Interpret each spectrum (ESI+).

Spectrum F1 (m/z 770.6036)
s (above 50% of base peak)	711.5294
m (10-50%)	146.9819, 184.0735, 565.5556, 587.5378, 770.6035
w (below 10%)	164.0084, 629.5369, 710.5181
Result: Tentative composition C42H86NNaO7P+. Class: Glycerophospholipids. Retention 61.4 min.
Peaks: 146.9819 C2H5NaO4P+; 565.5556 C37H73O3+; 711.5294 C39H77NaO7P+ (C3H9N lost); 770.6035 C42H86NNaO7P+ (precursor)

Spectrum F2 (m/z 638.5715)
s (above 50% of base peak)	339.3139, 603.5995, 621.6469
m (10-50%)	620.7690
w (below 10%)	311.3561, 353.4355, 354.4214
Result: Ion formula C39H76NO5+; adduct and structure open. This scan alone may not settle the call. Some main peaks are unassigned, so the spectrum may be mixed. Retention 61.5 min.

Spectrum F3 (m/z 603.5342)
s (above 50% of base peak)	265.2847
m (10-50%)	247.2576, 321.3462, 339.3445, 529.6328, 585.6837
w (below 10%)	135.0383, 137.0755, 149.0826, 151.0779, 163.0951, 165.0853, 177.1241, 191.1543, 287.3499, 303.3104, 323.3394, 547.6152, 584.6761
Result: Ion formula C39H71O4+; adduct and structure open. This scan alone may not settle the call. Some main peaks are unassigned, so the spectrum may be mixed. Retention 61.6 min.

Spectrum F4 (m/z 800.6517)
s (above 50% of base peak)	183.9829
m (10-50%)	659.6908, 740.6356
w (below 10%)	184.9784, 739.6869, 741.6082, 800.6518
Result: Tentative composition C46H91NO7P+. Some main peaks are unassigned, so the spectrum may be mixed. Retention 61.6 min.

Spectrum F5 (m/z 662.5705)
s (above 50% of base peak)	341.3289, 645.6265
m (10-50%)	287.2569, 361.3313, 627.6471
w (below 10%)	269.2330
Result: Ion formula C41H76NO5+; adduct and structure open. Class: Glycerolipids. This scan alone may not settle the call. Retention 61.7 min.
Peaks: 287.2569 C17H35O3+; 361.3313 C21H45O4+

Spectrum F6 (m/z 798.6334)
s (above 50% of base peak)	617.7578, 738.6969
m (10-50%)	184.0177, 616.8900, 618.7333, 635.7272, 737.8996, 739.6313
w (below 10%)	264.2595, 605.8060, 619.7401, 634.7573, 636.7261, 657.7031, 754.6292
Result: Tentative composition C46H89NO7P+. This scan alone may not settle the call. Some main peaks are unassigned, so the spectrum may be mixed. Retention 61.7 min.

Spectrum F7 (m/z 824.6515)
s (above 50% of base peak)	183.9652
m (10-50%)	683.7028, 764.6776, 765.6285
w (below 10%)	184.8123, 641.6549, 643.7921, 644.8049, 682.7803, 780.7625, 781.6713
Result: Tentative composition C48H91NO7P+. This scan alone may not settle the call. Retention 61.8 min.

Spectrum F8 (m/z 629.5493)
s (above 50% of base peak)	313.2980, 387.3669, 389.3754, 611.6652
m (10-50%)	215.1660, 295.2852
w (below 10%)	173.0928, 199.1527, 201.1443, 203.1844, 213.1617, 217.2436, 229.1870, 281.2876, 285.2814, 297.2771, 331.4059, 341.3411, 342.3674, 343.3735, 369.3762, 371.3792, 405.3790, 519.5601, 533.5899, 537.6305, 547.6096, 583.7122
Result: Ion formula C41H73O4+; adduct and structure open. This scan alone may not settle the call. Some main peaks are unassigned, so the spectrum may be mixed. Retention 61.8 min.

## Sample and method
Source: Homo sapiens
Acquired on: LTQ Orbitrap Velos
Sample: method: lipidomics, positive mode; treatment: MERS-CoV delta4b mutant infection; material: Calu-3 2B4 cells; time: 0 hours
Study: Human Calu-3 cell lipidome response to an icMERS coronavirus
